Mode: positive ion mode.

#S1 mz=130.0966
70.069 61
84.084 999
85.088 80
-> Ion formula probably C5H12N3O+. A better scan would help confirm this. Some main peaks are unassigned, so the spectrum may be mixed. tR 16.3 min. Energy setting: 20.

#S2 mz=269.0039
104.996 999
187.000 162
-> Reads as salt cluster ion (C6H9O6Na4+). Estimated probability 0.97. tR 17.0 min. Energy setting: 20.

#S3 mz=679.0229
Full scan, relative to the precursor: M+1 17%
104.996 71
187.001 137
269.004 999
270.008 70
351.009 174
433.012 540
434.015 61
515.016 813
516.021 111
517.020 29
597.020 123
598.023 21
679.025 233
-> Reads as salt cluster ion (C16H24O16Na9+). A better scan would help confirm this. Estimated probability 0.68. tR 17.5 min. Energy setting: 20.

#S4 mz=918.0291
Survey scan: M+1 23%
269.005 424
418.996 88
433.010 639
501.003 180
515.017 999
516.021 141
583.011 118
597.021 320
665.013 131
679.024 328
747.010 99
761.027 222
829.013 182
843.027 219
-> Reads as multiply charged ion. This ion alone may not settle the call. Estimated probability 0.90. tR 17.5 min. Energy setting: 20.

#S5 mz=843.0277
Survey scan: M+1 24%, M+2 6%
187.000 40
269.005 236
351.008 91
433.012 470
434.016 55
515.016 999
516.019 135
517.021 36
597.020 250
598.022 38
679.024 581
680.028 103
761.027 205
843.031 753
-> Reads as salt cluster ion (C20H30O20Na11+). Estimated probability 0.88. tR 17.5 min. Energy setting: 20.

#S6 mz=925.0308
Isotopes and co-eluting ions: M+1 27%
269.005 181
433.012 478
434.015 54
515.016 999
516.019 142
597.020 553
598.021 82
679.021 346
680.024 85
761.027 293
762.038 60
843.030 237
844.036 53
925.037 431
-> Reads as salt cluster ion (C22H33O22Na12+). Estimated probability 0.77. tR 17.5 min. Energy setting: 20.

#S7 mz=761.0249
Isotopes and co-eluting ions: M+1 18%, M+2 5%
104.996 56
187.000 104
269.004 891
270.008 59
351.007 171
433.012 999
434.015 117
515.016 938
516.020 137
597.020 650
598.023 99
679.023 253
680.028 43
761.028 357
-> Reads as salt cluster ion (C18H27O18Na10+). Estimated probability 0.67. tR 17.6 min. Energy setting: 20.

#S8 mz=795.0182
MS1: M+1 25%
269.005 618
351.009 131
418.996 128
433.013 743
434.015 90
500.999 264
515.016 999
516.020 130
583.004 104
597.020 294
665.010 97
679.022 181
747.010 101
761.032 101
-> Reads as multiply charged ion. This ion alone may not settle the call. Estimated probability 0.90. tR 17.6 min. Energy setting: 20.

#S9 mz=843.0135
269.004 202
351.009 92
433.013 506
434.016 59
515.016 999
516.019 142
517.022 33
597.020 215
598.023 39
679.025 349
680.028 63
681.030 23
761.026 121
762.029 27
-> Reads as salt cluster ion (C20H30O20Na11+). Estimated probability 0.88. tR 17.7 min. Energy setting: 20.

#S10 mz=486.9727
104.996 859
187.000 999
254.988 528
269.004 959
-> Reads as salt cluster ion (C10H12O10F3Na6+). Estimated probability 0.77. tR 17.7 min. Energy setting: 20.

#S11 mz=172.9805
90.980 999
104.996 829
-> Reads as salt cluster ion (C3H4O4Na3+). Estimated probability 0.97. tR 17.8 min. Energy setting: 20.

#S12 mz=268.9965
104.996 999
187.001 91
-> Reads as salt cluster ion (C6H9O6Na4+). A better scan would help confirm this. Estimated probability 0.94. tR 17.8 min. Energy setting: 20.

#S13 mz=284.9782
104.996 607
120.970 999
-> Reads as inorganic or metal-containing ion. A better scan would help confirm this. Estimated probability 0.78. tR 17.8 min. Energy setting: 20.

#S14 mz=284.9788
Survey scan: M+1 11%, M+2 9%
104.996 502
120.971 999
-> Reads as inorganic or metal-containing ion. A better scan would help confirm this. Estimated probability 0.78. tR 17.9 min. Energy setting: 20.

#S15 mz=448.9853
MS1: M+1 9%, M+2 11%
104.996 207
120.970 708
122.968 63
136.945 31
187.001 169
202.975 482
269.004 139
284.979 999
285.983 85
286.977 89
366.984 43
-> Reads as inorganic or metal-containing ion. Estimated probability 0.80. tR 18.0 min. Energy setting: 20.

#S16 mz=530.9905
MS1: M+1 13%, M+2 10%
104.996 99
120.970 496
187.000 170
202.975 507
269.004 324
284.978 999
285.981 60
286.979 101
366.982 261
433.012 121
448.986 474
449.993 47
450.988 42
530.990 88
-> Reads as inorganic or metal-containing ion. Estimated probability 0.80. tR 18.0 min. Energy setting: 20.

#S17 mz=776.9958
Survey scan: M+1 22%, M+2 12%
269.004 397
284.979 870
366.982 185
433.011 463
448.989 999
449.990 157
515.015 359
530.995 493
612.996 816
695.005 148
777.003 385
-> Reads as salt cluster ion (C16H27O20PNa9+). A better scan would help confirm this. Estimated probability 0.84. tR 18.0 min. Energy setting: 20.

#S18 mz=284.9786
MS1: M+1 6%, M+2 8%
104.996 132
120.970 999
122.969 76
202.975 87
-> Reads as inorganic or metal-containing ion. Estimated probability 0.80. tR 18.0 min. Energy setting: 20.

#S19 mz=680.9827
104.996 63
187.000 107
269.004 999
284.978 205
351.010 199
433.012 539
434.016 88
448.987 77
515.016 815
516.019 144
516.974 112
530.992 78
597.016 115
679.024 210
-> Reads as salt cluster ion (C13H22O18PNa8+). Estimated probability 0.84. tR 18.0 min. Energy setting: 20.

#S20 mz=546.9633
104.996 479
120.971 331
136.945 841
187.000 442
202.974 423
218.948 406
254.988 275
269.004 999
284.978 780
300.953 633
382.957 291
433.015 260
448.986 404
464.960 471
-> Reads as inorganic or metal-containing ion. Estimated probability 0.80. tR 18.0 min. Energy setting: 20.

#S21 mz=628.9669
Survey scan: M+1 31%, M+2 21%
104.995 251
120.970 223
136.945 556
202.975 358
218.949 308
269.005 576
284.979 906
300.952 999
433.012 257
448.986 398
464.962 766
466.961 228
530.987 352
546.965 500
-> Reads as inorganic or metal-containing ion. Estimated probability 0.80. tR 18.1 min. Energy setting: 20.

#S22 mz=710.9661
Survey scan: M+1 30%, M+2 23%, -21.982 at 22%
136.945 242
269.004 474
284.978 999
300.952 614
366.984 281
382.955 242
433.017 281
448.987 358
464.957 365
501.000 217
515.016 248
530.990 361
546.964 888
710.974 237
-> Reads as salt cluster ion (C14H24O18PNa7K+). Estimated probability 0.92. tR 18.1 min. Energy setting: 20.

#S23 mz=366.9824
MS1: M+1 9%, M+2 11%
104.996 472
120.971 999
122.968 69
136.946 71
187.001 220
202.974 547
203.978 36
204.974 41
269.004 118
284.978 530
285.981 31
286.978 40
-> Reads as inorganic or metal-containing ion. Estimated probability 0.80. tR 18.1 min. Energy setting: 20.

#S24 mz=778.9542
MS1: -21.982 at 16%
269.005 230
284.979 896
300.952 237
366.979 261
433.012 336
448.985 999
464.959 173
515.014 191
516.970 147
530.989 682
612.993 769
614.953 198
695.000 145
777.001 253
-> Reads as salt cluster ion (C15H25O20PNa8K+). A better scan would help confirm this. Estimated probability 0.87. tR 18.1 min. Energy setting: 20.

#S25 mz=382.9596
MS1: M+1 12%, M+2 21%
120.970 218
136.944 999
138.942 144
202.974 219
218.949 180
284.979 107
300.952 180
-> Reads as inorganic or metal-containing ion. Estimated probability 0.80. tR 18.1 min. Energy setting: 20.

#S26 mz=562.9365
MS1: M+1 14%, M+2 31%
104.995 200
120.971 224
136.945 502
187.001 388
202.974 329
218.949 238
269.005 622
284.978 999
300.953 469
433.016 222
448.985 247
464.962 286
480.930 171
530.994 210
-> Reads as inorganic or metal-containing ion. Estimated probability 0.80. tR 18.1 min. Energy setting: 20.

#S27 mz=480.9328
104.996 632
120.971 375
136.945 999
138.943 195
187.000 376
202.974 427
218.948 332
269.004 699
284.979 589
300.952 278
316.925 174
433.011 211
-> Reads as inorganic or metal-containing ion. Estimated probability 0.80. tR 18.1 min. Energy setting: 20.

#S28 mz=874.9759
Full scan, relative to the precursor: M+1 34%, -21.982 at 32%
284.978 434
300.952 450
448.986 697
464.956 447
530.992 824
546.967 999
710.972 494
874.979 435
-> Reads as salt cluster ion (C18H30O22PNa9K+). A better scan would help confirm this. Estimated probability 0.70. tR 18.1 min. Energy setting: 20.

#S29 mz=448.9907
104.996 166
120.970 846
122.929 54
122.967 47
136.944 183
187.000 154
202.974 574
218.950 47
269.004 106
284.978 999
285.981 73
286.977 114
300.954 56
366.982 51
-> Reads as inorganic or metal-containing ion. Estimated probability 0.80. tR 18.1 min. Energy setting: 20.

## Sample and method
Source: Homo sapiens
MS platform: Bruker Impact II QqTOF
Material: serum
Method: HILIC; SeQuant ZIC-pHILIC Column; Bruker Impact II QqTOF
Clinical group: decompensated NAFLD-related cirrhosis
Run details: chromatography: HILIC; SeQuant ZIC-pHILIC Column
Dataset: Cirrhosis-related metabolomics study
Repository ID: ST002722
